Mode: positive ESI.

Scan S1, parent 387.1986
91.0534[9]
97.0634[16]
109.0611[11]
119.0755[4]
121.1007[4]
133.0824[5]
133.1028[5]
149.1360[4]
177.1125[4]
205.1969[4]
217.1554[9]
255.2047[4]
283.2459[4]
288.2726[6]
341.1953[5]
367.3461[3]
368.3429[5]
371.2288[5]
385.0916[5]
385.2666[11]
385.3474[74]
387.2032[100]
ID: Small ions: 121.1007 C9H13+, 91.0534 C7H7+. Observed at 569 s.

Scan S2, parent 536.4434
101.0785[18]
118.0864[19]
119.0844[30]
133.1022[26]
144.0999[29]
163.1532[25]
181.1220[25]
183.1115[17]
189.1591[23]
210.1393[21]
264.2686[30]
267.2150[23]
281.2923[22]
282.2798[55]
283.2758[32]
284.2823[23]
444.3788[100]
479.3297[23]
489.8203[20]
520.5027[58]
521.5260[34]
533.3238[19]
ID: Small ions: 119.0844 C9H11+, 118.0864 C5H12NO2+. Observed at 590 s.

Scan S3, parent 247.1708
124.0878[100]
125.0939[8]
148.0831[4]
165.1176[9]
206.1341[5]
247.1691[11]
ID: Tentative composition C16H23O2+. (p = 0.54). Observed at 586 s.

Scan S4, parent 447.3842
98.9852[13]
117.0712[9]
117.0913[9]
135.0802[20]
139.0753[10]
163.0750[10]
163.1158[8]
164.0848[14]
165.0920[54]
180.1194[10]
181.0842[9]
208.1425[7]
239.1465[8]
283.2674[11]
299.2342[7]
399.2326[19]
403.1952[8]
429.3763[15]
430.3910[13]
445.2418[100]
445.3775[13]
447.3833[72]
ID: Tentative composition C29H51O3+. Observed at 572 s.

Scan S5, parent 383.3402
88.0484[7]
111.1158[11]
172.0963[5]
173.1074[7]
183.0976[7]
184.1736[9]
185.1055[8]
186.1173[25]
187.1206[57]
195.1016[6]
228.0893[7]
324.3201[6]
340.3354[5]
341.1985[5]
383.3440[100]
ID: Tentative composition C26H43N2+. A better scan would help confirm this. Observed at 590 s.

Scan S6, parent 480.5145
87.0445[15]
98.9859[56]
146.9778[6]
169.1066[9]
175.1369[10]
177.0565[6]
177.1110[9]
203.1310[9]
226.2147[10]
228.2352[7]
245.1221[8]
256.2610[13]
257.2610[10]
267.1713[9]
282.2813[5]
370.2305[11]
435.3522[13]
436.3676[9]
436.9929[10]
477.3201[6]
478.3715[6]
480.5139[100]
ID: Tentative composition C32H66NO+. A better scan would help confirm this. Observed at 568 s.

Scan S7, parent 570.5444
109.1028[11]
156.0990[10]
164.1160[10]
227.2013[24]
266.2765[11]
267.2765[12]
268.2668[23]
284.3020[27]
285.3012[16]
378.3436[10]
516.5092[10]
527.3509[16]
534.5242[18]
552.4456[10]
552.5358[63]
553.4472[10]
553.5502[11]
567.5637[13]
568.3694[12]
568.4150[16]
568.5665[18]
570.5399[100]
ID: Neutral losses: 2 H2O to 534.5242, 3 H2O to 516.5092. Observed at 574 s.

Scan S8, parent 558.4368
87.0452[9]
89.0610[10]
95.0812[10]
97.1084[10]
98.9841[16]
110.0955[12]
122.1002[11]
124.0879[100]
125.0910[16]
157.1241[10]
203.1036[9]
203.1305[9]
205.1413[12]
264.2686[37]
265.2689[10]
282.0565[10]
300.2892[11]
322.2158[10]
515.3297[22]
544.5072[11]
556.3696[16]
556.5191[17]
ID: Small ions: 110.0955 C7H12N+. Observed at 572 s.

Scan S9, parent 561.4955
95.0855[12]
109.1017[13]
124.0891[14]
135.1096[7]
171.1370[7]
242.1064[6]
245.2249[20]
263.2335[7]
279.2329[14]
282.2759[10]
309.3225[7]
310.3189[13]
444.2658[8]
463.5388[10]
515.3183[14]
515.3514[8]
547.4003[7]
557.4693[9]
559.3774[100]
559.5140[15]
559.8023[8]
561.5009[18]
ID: Tentative composition C33H66N2NaO3+. This ion alone may not settle the call. Observed at 592 s.

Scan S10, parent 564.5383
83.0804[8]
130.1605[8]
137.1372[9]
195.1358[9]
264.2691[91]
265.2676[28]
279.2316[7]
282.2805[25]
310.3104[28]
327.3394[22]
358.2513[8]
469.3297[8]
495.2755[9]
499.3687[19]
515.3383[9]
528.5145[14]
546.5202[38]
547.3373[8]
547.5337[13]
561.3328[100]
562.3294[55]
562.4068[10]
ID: The ion is C36H70NO3+. Some main peaks are unassigned, so the spectrum may be mixed. Observed at 597 s.

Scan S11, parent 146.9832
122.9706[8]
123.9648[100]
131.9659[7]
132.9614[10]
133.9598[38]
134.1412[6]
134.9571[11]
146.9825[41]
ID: Likely inorganic or metal-containing ion. (p = 0.80). Observed at 602 s.

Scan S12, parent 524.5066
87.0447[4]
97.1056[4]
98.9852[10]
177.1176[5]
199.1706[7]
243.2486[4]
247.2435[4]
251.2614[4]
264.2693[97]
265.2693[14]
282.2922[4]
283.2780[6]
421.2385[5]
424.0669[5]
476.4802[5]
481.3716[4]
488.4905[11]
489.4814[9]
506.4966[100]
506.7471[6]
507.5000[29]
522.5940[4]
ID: The ion is C33H66NO3+. A better scan would help confirm this. Observed at 571 s.

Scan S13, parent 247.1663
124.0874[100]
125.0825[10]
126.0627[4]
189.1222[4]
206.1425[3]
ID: Tentative composition C12H19N6+. (p = 0.74). Observed at 591 s.
Fragment ions: 124.0874: C6H10N3+ | 125.0825: C5H9N4+

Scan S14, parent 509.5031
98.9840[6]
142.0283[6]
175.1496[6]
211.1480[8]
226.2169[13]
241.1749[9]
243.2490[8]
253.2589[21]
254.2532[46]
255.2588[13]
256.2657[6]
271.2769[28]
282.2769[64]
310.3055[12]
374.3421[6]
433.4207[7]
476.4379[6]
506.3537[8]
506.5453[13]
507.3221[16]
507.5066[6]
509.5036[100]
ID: Tentative composition C32H65N2O2+. A better scan would help confirm this. Observed at 580 s.

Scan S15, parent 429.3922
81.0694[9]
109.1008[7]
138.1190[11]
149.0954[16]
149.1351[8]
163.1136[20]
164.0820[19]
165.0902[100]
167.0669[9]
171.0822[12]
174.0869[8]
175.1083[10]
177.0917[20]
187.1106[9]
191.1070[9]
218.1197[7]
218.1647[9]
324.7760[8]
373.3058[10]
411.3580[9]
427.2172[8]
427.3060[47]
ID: Small ions: 109.1008 C8H13+, 81.0694 C6H9+. Observed at 585 s.

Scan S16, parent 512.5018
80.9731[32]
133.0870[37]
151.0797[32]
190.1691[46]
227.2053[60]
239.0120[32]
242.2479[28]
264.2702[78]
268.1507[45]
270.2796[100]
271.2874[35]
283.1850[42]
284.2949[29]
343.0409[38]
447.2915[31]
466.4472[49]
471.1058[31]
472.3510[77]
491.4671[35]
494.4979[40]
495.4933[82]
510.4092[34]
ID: A weak lead: Cer 32:0;O2, C32H65NO3, [M+H]+. Observed at 566 s.

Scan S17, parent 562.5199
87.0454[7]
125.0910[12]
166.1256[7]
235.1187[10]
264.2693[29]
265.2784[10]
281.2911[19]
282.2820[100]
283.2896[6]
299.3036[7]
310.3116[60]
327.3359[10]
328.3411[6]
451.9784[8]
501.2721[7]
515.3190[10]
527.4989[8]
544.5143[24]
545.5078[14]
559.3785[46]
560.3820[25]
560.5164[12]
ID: The ion is C36H68NO3+. A better scan would help confirm this. Some main peaks are unassigned, so the spectrum may be mixed. Observed at 569 s.

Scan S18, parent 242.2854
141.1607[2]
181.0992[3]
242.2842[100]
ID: Tentative composition C16H36N+. A better scan would help confirm this. Observed at 579 s.

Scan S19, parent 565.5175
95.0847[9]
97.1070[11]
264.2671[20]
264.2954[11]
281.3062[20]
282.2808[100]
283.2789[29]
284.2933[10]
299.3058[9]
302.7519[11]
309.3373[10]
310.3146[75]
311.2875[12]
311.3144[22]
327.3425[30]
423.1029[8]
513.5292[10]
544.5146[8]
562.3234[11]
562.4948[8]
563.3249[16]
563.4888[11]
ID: The ion is C36H69O4+. A better scan would help confirm this. Some main peaks are unassigned, so the spectrum may be mixed. Observed at 573 s.

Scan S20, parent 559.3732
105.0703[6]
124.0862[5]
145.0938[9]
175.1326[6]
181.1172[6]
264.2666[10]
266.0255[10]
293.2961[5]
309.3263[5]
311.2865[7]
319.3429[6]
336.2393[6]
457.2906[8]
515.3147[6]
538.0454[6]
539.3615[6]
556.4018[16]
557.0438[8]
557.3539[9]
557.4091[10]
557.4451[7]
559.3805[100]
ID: Small ions: 124.0862 C6H10N3+, 105.0703 C8H9+. Observed at 601 s.

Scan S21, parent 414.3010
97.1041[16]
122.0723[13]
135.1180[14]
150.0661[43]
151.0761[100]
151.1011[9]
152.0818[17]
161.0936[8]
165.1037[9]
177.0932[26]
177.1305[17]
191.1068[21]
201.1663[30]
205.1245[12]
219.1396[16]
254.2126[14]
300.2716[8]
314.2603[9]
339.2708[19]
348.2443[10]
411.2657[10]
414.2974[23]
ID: The ion is C26H40NO3+. A better scan would help confirm this. Observed at 569 s.

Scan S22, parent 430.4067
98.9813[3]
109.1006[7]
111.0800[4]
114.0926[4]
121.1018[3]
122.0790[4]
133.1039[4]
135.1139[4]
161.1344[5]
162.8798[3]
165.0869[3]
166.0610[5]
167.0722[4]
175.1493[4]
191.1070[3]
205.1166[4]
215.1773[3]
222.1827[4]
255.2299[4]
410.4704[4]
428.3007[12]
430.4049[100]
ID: Tentative composition C29H52NO+. A better scan would help confirm this. Observed at 595 s.

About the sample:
Sample origin: Homo sapiens
Acquired on: maXis
Preparation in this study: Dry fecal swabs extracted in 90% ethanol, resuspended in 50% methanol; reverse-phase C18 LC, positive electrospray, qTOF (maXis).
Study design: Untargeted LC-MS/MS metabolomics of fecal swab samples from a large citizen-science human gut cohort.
Material: feces
Clinical group: healthy
Extract: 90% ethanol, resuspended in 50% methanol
Project: AmericanGut3K dataset
MassIVE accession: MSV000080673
